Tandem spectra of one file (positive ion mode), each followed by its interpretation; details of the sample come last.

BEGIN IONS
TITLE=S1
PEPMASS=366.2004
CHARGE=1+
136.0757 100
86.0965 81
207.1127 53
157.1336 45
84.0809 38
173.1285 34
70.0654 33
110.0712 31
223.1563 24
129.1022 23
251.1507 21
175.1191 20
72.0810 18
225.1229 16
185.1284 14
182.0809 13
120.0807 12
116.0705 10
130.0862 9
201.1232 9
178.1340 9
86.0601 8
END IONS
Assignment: Fragments: 207.1127 C11H15N2O2+, 157.1336 C8H17N2O+, 136.0757 C8H10NO+, 86.0965 C5H12N+. Tentatively Ala-Tyr-Ile, CCC(C)C(NC(=O)C(Cc1ccc(O)cc1)NC(=O)C(C)N)C(=O)O or a related isomer (C18H27N3O5, [M+H]+). Confidence 0.52. RT 2.3 min.

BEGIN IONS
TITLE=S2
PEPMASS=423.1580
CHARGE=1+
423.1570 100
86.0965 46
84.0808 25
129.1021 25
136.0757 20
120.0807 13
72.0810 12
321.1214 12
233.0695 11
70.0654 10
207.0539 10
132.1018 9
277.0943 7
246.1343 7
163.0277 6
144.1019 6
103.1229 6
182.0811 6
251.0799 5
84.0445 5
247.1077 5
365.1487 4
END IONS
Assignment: Low-mass fragments fit 129.1021 C6H13N2O+, 86.0965 C5H12N+, 84.0808 C5H10N+. RT 2.4 min.

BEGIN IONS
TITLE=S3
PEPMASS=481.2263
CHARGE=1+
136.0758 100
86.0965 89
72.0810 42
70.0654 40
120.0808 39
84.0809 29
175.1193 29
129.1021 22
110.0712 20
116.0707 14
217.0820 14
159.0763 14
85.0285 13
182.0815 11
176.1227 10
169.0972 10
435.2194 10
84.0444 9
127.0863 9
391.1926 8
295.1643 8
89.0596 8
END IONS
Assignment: Ion formula probably C20H34N4NaO8+. This ion alone may not settle the call. Confidence 0.61. RT 2.4 min.

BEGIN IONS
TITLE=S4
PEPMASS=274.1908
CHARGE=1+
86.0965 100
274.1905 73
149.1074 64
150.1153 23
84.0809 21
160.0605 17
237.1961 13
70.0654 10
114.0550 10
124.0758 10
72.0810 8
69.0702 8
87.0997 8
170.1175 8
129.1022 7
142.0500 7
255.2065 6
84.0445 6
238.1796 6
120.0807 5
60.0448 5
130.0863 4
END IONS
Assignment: Candidate ion formulas, none certain: C16H24N3O+, score 0.28. Low-mass fragments fit 149.1074 C9H13N2+, 86.0965 C5H12N+, 84.0809 C5H10N+. RT 2.4 min.

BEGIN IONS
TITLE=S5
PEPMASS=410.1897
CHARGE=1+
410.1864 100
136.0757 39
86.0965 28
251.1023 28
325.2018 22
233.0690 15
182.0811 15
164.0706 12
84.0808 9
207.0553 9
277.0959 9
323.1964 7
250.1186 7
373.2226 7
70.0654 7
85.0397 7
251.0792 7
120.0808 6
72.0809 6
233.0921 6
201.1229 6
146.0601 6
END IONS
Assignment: Low-mass fragments fit 136.0757 C8H10NO+, 86.0965 C5H12N+, 84.0808 C5H10N+. RT 2.4 min.

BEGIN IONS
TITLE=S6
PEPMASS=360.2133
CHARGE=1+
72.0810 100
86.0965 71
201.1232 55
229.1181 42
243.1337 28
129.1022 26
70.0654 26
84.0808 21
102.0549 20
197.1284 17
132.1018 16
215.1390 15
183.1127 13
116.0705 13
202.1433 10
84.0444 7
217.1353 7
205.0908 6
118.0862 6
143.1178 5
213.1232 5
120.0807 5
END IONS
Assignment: Ion formula probably C16H30N3O6+. This scan alone may not settle the call. Confidence 0.67. RT 2.4 min.
Possible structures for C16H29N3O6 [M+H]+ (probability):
  Glu-Ile-Val, CCC(C)C(NC(=O)C(N)CCC(=O)O)C(=O)NC(C(=O)O)C(C)C, p=22%
  Glu-Leu-Val, CC(C)CC(NC(=O)C(N)CCC(=O)O)C(=O)NC(C(=O)O)C(C)C, p=5%
  not listed, p=73%

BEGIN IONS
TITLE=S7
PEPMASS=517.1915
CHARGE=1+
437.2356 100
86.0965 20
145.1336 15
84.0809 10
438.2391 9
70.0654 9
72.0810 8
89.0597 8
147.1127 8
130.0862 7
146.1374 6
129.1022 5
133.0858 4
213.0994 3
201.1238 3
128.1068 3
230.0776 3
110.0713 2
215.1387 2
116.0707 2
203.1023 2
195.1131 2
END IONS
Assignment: Losses from the precursor: SO3 to 437.2356. Low-mass fragments fit 145.1336 C7H17N2O+, 86.0965 C5H12N+, 84.0809 C5H10N+. RT 2.4 min.

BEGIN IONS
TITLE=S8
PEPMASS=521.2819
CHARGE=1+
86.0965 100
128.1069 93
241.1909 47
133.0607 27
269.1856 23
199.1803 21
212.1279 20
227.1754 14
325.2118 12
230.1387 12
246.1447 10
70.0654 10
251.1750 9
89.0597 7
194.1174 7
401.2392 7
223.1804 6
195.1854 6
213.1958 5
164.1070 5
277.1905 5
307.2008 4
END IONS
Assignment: Fragment formulas: 241.1909 C13H25N2O2+, 133.0607 C4H9N2O3+, 128.1069 C7H14NO+, 86.0965 C5H12N+. C22H41N4O10+; most likely C22H40N4O10 as [M+H]+. No structure assigned. Confidence 0.87. RT 2.4 min.

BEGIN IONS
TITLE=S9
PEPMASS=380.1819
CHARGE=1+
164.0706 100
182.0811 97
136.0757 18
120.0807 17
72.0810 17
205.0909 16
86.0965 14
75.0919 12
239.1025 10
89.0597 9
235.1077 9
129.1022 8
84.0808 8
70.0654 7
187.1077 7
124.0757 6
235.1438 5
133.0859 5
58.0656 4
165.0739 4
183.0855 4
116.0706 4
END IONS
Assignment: Ion formula probably C18H26N3O6+. This scan alone may not settle the call. Confidence 0.77. RT 2.4 min.

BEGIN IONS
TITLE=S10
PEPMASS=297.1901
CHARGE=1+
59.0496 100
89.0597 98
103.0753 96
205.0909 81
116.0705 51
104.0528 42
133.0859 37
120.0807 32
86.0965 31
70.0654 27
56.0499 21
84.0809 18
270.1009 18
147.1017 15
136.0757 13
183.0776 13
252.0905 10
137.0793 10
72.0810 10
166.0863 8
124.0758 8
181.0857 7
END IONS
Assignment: Low-mass fragments fit 103.0753 C5H11O2+, 89.0597 C4H9O2+, 59.0496 C3H7O+. RT 2.4 min.

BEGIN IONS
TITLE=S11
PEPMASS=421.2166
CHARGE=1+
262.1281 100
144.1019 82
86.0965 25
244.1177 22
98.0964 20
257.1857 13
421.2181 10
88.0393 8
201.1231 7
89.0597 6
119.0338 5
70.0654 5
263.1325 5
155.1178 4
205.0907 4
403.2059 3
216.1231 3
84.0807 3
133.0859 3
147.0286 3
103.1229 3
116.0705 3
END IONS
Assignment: Candidate ion formulas, none certain: C18H33N2O9+, score 0.81. Top candidate: [M+H]+ of C18H32N2O9. Low-mass fragments fit 144.1019 C7H14NO2+, 98.0964 C6H12N+, 86.0965 C5H12N+. RT 2.4 min.

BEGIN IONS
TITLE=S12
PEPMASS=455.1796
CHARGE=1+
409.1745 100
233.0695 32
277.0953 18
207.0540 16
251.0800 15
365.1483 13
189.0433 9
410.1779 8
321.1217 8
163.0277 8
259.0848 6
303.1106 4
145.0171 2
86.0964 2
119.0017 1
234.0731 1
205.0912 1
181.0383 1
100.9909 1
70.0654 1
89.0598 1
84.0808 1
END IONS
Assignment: Likely metal adduct ion. Confidence 0.56. RT 2.4 min.

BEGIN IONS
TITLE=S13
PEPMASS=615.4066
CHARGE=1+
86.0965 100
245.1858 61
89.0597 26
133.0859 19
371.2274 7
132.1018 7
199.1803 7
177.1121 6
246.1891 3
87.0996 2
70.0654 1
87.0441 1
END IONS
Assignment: Low-mass fragments fit 132.1018 C6H14NO2+, 89.0597 C4H9O2+, 86.0965 C5H12N+. RT 2.4 min.

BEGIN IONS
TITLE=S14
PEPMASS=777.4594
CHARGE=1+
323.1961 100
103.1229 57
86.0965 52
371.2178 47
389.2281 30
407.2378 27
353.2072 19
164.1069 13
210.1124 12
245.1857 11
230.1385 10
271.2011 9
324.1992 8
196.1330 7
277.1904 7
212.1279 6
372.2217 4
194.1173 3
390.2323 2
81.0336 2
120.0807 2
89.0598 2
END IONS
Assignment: Low-mass fragments fit 164.1069 C10H14NO+, 103.1229 C5H15N2+, 86.0965 C5H12N+. RT 2.4 min.

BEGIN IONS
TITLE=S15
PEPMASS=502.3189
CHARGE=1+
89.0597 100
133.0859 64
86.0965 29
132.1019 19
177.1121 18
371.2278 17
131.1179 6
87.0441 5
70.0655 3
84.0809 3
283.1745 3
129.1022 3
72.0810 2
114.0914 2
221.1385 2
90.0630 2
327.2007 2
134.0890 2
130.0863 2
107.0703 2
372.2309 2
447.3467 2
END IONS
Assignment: Low-mass fragments fit 132.1019 C6H14NO2+, 89.0597 C4H9O2+, 86.0965 C5H12N+. RT 2.4 min.

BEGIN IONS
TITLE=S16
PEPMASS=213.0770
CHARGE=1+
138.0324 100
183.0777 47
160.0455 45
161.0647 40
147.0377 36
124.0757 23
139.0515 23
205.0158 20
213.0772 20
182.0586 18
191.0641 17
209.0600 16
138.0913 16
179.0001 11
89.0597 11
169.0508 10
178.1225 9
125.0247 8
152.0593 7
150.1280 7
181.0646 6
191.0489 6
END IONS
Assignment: Low-mass fragments fit 138.0913 C8H12NO+, 124.0757 C7H10NO+, 89.0597 C4H9O2+. RT 2.4 min.

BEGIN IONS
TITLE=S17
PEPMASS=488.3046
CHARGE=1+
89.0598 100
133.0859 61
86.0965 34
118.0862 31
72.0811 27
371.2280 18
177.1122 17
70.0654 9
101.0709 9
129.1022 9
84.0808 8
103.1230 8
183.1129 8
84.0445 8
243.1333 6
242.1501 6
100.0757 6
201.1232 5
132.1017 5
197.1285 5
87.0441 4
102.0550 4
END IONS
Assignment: Low-mass fragments fit 118.0862 C5H12NO2+, 89.0598 C4H9O2+, 86.0965 C5H12N+. RT 2.4 min.

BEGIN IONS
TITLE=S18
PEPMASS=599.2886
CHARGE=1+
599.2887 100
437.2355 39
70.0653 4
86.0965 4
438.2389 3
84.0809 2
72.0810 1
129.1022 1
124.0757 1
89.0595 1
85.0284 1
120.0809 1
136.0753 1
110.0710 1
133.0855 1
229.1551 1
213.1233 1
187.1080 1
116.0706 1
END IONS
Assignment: Losses from the precursor: C6H10O5 to 437.2355. Low-mass fragments fit 86.0965 C5H12N+, 70.0653 C4H8N+. RT 2.5 min.

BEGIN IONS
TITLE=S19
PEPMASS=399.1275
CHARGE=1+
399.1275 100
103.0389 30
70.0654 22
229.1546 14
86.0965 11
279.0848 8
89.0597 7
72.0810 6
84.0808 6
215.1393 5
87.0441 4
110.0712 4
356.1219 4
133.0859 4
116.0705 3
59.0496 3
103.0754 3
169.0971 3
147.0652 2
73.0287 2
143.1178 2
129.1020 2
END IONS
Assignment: [M+Na]+ of C17H20N4O6; best candidate, uncertain: Riboflavin, Cc1cc2nc3c(=O)[nH]c(=O)nc-3n(CC(O)C(O)C(O)CO)c2cc1C. This ion alone may not settle the call. Confidence 0.64. RT 2.5 min.

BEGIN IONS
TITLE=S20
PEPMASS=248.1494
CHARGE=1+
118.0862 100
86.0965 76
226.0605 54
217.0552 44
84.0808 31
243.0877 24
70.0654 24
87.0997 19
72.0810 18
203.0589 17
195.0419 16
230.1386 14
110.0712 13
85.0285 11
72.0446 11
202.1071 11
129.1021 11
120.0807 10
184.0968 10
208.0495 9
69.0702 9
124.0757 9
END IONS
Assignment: Peaks explained: 118.0862 C5H12NO2+, 86.0965 C5H12N+, 84.0808 C5H10N+. Ion formula probably C11H22NO5+. Confidence 0.55. RT 2.5 min.

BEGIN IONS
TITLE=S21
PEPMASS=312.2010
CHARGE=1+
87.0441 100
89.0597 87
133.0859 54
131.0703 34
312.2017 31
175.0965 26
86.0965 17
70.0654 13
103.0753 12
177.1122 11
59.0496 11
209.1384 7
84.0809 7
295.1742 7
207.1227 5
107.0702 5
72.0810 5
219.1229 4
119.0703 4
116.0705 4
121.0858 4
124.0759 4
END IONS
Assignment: C13H30NO7+; most likely C13H26O7 as [M+NH4]+. No structure assigned. Confidence 0.78. RT 2.5 min.
Possible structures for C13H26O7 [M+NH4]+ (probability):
  COCCOCCOCCOCCOCCC(=O)OC, p=29%
  OCCOCCOCCOCCOCCOCC1CO1, p=4%
  COCCOCCOCCOCCOCCOCC=O, p=4%
  not listed, p=63%

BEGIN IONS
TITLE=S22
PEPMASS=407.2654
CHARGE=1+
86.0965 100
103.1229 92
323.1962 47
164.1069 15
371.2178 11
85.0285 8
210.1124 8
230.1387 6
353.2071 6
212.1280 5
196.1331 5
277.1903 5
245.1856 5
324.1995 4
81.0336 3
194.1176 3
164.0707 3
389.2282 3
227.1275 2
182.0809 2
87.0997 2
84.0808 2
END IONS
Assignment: Candidate ion formulas, none certain: C21H35N4O4+, score 0.21. Low-mass fragments fit 164.1069 C10H14NO+, 103.1229 C5H15N2+, 86.0965 C5H12N+. RT 2.5 min.

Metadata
Organism or sample type: Homo sapiens
MS platform: Q Exactive
Study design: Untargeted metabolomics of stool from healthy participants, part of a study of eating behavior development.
Clinical group: healthy
Method: C18 RP-UHPLC, Q Exactive, positive mode
Material: stool
Extract: ethanol-water (9:1)
Study: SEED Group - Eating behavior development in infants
Tags: Metabolomics
